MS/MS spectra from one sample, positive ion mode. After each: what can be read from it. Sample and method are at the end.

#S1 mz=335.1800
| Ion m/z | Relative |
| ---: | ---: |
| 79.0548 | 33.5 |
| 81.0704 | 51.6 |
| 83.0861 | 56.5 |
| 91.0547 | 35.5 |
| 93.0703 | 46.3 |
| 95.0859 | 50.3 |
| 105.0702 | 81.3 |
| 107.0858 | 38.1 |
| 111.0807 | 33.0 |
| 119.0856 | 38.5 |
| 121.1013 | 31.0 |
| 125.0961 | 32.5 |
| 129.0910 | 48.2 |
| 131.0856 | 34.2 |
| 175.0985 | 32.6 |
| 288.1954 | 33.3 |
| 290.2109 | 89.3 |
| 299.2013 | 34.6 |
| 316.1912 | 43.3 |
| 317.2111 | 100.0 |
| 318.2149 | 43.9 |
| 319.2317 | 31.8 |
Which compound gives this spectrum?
By mass alone: 131.0856 C10H11+, 129.0910 C7H13O2+, 119.0856 C9H11+, 111.0807 C7H11O+, 107.0858 C8H11+, 105.0702 C8H9+, 95.0859 C7H11+, 93.0703 C7H9+, 91.0547 C7H7+, 83.0861 C6H11+, 81.0704 C6H9+, 79.0548 C6H7+. Formula: undetermined. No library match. RT = 4.1 min

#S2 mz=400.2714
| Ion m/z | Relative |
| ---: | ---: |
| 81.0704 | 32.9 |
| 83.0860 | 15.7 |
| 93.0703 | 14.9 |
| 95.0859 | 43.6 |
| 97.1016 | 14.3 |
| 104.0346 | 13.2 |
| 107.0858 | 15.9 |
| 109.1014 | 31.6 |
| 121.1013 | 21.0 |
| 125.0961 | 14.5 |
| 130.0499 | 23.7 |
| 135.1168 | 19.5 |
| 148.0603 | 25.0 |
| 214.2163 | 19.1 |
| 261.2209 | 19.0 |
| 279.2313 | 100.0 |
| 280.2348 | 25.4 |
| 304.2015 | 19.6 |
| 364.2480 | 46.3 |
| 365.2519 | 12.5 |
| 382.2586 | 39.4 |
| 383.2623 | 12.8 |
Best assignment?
By mass alone: 130.0499 C5H8NO3+, 109.1014 C8H13+, 107.0858 C8H11+, 104.0346 C3H6NO3+, 97.1016 C7H13+, 95.0859 C7H11+, 93.0703 C7H9+, 83.0860 C6H11+, 81.0704 C6H9+. Formula: undetermined. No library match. RT = 4.2 min

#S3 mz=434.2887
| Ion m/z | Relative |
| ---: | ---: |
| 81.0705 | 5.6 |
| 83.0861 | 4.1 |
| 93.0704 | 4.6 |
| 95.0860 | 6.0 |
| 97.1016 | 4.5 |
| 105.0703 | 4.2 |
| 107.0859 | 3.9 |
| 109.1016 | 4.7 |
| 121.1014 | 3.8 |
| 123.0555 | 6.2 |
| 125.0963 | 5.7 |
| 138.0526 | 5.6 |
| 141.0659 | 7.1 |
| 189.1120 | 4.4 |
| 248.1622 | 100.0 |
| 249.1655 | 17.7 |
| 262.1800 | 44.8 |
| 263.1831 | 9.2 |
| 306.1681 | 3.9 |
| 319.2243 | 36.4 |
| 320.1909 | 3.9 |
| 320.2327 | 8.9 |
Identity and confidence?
By mass alone: 141.0659 C6H9N2O2+, 123.0555 C6H7N2O+, 95.0860 C7H11+, 81.0705 C6H9+. Formula: undetermined. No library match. RT = 4.0 min

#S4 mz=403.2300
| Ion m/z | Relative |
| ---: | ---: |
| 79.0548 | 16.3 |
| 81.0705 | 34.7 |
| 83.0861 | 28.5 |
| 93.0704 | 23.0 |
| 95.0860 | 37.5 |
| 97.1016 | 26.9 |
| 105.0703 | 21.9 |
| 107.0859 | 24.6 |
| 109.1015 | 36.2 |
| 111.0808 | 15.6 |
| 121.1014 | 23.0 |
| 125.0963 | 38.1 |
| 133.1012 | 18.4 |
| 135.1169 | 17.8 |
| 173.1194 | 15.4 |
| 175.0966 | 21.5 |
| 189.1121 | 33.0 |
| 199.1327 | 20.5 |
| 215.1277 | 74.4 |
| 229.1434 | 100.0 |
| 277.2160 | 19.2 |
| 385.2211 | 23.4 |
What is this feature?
Precursor loses H2O to 385.2211. By mass alone: 111.0808 C7H11O+, 109.1015 C8H13+, 107.0859 C8H11+, 105.0703 C8H9+, 97.1016 C7H13+, 95.0860 C7H11+, 93.0704 C7H9+, 83.0861 C6H11+, 81.0705 C6H9+, 79.0548 C6H7+. Formula: undetermined. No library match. RT = 4.4 min

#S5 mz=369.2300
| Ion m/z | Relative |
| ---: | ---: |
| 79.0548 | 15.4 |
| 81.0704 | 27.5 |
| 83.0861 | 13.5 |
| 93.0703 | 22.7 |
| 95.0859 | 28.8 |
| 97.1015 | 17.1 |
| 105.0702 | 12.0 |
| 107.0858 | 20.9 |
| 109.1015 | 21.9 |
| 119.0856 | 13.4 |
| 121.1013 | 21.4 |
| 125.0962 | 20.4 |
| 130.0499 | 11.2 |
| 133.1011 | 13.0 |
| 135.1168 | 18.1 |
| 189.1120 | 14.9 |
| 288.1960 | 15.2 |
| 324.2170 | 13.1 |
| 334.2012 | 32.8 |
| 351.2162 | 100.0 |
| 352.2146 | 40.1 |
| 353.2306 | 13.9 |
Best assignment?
By mass alone: 130.0499 C5H8NO3+, 119.0856 C9H11+, 109.1015 C8H13+, 107.0858 C8H11+, 105.0702 C8H9+, 97.1015 C7H13+, 95.0859 C7H11+, 93.0703 C7H9+, 83.0861 C6H11+, 81.0704 C6H9+, 79.0548 C6H7+. Formula: undetermined. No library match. RT = 4.4 min

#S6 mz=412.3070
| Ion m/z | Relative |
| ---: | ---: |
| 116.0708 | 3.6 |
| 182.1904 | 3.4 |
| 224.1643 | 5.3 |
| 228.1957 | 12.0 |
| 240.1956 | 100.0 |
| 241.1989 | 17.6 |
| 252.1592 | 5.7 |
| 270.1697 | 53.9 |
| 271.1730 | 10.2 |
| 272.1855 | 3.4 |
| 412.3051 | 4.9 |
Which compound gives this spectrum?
Tentative formulas, best first: C23H42NO5+, score 0.44. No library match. RT = 4.1 min

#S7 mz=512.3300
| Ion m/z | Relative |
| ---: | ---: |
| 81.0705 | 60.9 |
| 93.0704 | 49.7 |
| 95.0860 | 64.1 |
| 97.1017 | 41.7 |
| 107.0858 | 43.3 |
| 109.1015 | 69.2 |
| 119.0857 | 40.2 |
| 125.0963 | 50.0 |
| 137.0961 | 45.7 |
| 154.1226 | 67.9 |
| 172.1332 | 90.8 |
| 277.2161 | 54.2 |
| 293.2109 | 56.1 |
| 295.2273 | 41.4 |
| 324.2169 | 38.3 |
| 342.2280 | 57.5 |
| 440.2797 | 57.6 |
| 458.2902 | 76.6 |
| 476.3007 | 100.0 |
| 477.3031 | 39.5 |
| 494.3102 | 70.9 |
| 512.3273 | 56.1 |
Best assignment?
By mass alone: 137.0961 C9H13O+, 119.0857 C9H11+, 109.1015 C8H13+, 107.0858 C8H11+, 97.1017 C7H13+, 95.0860 C7H11+, 93.0704 C7H9+, 81.0705 C6H9+. Formula: undetermined. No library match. RT = 4.4 min

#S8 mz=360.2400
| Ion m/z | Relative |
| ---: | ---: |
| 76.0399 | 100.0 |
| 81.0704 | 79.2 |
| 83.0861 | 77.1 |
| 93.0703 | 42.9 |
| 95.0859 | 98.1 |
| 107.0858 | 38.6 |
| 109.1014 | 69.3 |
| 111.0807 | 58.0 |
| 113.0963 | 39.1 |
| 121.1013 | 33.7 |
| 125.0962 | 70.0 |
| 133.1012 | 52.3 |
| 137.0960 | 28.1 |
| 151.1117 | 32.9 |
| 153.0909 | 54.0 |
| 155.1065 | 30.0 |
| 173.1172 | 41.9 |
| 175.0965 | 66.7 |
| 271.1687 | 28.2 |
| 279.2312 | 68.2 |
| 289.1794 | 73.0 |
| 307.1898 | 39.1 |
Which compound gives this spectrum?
Ion formula probably C18H34NO6+. Confidence 0.74. RT = 4.3 min.
Assigned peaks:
307.1898 = C18H27O4+ (2 H2O + NH3 lost)
289.1794 = C18H25O3+ (H9NO3 lost)
271.1687 = C18H23O2+ (H11NO4 lost)
175.0965 = C8H15O4+
173.1172 = C9H17O3+
155.1065 = C9H15O2+
153.0909 = C9H13O2+
151.1117 = C10H15O+
137.0960 = C9H13O+
113.0963 = C7H13O+
111.0807 = C7H11O+
109.1014 = C8H13+
107.0858 = C8H11+
95.0859 = C7H11+
93.0703 = C7H9+
83.0861 = C6H11+
81.0704 = C6H9+
76.0399 = C2H6NO2+

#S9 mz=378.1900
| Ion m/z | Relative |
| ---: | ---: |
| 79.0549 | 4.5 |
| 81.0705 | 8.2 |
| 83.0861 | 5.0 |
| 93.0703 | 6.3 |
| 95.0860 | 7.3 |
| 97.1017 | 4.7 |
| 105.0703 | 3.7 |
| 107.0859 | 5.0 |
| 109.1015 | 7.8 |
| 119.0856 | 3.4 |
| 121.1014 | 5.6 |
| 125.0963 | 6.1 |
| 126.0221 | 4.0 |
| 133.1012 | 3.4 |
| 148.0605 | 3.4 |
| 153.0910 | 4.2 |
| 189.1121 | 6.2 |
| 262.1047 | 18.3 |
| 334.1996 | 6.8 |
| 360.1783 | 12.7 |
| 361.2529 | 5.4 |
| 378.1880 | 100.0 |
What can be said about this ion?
Ion formula probably C18H29NNaO6+. This ion alone may not settle the call. Confidence 0.62. RT = 4.4 min.
Assigned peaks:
378.1880 = precursor
360.1783 = C18H27NNaO5+ (H2O lost)
334.1996 = C17H29NNaO4+ (CO2 lost)
262.1047 = C12H17NNaO4+
189.1121 = C9H17O4+
153.0910 = C9H13O2+
148.0605 = C5H10NO4+
119.0856 = C9H11+
109.1015 = C8H13+
107.0859 = C8H11+
105.0703 = C8H9+
97.1017 = C7H13+
95.0860 = C7H11+
93.0703 = C7H9+
83.0861 = C6H11+
81.0705 = C6H9+
79.0549 = C6H7+

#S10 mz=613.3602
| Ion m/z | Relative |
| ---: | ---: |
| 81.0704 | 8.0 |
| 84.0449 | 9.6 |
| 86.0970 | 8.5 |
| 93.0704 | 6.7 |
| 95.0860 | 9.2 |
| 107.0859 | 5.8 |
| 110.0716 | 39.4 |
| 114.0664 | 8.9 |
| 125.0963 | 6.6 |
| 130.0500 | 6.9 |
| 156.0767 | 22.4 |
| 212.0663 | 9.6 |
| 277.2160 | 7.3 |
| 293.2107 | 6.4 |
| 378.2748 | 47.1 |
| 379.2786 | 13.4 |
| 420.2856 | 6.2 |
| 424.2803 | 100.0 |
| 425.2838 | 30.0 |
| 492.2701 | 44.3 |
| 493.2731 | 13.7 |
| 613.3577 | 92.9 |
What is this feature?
By mass alone: 156.0767 C6H10N3O2+, 130.0500 C5H8NO3+, 114.0664 C4H8N3O+, 110.0716 C5H8N3+, 107.0859 C8H11+, 95.0860 C7H11+, 93.0704 C7H9+, 86.0970 C5H12N+, 84.0449 C4H6NO+, 81.0704 C6H9+. Formula: undetermined. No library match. RT = 4.2 min

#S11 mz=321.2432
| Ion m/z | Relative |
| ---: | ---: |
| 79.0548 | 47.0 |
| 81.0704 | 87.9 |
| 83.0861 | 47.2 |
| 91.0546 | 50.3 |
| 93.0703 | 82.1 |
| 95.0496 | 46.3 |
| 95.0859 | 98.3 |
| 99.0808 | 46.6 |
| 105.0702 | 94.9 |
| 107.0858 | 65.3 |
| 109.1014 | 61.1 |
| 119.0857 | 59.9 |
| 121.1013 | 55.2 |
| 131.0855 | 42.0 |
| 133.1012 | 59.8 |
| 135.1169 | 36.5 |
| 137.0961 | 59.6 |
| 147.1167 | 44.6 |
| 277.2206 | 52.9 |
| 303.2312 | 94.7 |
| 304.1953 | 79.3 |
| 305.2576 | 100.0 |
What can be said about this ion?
Ion formula C20H33O3+; adduct and structure open. Confidence 1.00. RT = 4.2 min.
Assigned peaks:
303.2312 = C20H31O2+ (H2O lost)
147.1167 = C11H15+
137.0961 = C9H13O+
131.0855 = C10H11+
119.0857 = C9H11+
109.1014 = C8H13+
107.0858 = C8H11+
105.0702 = C8H9+
99.0808 = C6H11O+
95.0859 = C7H11+
95.0496 = C6H7O+
93.0703 = C7H9+
91.0546 = C7H7+
83.0861 = C6H11+
81.0704 = C6H9+
79.0548 = C6H7+

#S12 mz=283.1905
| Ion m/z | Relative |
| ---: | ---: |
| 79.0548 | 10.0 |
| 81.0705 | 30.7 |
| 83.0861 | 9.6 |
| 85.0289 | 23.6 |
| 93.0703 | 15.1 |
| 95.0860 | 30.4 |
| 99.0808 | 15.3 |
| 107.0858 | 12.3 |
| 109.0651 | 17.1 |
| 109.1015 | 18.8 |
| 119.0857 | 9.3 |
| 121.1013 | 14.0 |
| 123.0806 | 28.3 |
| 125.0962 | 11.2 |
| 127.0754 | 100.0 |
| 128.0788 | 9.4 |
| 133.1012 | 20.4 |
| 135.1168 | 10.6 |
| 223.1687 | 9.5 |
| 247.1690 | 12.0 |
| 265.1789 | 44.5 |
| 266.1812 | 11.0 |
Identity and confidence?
Ion C16H27O4+, likely [M+H]+ of C16H26O4; structure open. Confidence 0.74. RT = 4.3 min.
Assigned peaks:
247.1690 = C16H23O2+ (2 H2O lost)
223.1687 = C14H23O2+ (C2H4O2 lost)
127.0754 = C7H11O2+
123.0806 = C8H11O+
119.0857 = C9H11+
109.1015 = C8H13+
109.0651 = C7H9O+
107.0858 = C8H11+
99.0808 = C6H11O+
95.0860 = C7H11+
93.0703 = C7H9+
85.0289 = C4H5O2+
83.0861 = C6H11+
81.0705 = C6H9+
79.0548 = C6H7+

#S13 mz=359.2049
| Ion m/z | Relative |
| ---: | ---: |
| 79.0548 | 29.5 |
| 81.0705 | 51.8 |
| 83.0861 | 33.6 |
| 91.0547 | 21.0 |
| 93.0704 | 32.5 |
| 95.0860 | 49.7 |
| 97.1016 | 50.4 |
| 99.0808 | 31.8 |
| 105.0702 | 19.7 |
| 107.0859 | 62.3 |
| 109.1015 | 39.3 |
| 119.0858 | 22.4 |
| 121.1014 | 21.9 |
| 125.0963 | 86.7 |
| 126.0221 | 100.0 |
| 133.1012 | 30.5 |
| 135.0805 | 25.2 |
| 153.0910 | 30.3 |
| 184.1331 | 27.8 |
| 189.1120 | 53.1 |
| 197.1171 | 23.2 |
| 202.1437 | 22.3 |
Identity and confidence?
Ion C18H31O7+, likely [M+H]+ of C18H30O7; structure open. Confidence 0.91. RT = 4.1 min.
Assigned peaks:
197.1171 = C11H17O3+
189.1120 = C9H17O4+
153.0910 = C9H13O2+
135.0805 = C9H11O+
119.0858 = C9H11+
109.1015 = C8H13+
107.0859 = C8H11+
105.0702 = C8H9+
99.0808 = C6H11O+
97.1016 = C7H13+
95.0860 = C7H11+
93.0704 = C7H9+
91.0547 = C7H7+
83.0861 = C6H11+
81.0705 = C6H9+
79.0548 = C6H7+
Possible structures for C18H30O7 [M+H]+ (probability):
9-[(8-carboxyoctanoyl)oxy]-9-oxononanoic acid, O=C(O)CCCCCCCC(=O)OC(=O)CCCCCCCC(=O)O, p=16%
something else, p=84%

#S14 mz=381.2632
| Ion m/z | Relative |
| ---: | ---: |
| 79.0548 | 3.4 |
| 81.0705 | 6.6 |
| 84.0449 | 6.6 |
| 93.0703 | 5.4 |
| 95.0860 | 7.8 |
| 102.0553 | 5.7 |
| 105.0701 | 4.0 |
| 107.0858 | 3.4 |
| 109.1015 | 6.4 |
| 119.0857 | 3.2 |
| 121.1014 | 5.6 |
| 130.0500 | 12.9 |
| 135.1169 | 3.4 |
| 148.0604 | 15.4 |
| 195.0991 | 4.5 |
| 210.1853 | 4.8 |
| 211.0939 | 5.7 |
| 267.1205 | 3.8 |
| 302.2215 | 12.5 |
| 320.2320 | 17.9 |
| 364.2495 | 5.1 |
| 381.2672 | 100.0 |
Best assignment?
By mass alone: 130.0500 C5H8NO3+, 119.0857 C9H11+, 109.1015 C8H13+, 107.0858 C8H11+, 105.0701 C8H9+, 102.0553 C4H8NO2+, 95.0860 C7H11+, 93.0703 C7H9+, 84.0449 C4H6NO+, 81.0705 C6H9+, 79.0548 C6H7+. Formula: undetermined. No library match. RT = 4.3 min

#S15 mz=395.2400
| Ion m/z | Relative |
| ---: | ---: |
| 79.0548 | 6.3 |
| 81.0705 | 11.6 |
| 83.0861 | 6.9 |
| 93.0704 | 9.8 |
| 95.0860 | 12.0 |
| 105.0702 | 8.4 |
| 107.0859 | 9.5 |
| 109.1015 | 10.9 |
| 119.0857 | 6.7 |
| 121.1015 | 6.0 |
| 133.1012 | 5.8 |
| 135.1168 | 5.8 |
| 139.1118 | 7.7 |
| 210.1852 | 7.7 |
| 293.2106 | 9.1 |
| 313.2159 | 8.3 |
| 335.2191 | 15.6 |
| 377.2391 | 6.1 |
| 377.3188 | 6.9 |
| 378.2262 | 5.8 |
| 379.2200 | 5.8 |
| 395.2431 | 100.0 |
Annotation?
Ion formula probably C20H36NaO6+. Confidence 0.59. RT = 4.3 min.
Assigned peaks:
395.2431 = precursor
335.2191 = C18H32NaO4+ (C2H4O2 lost)
293.2106 = C18H29O3+
139.1118 = C9H15O+
119.0857 = C9H11+
109.1015 = C8H13+
107.0859 = C8H11+
105.0702 = C8H9+
95.0860 = C7H11+
93.0704 = C7H9+
83.0861 = C6H11+
81.0705 = C6H9+
79.0548 = C6H7+

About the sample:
Source given for the study: Homo sapiens
Instrument: Q Exactive
Preparation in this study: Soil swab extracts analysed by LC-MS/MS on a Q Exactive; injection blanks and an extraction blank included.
Time: 18 days since placement
Setting: pine forest
Material: soil beneath corpse left hip
Health: post rupture
Treatment: corpse decomposition
Data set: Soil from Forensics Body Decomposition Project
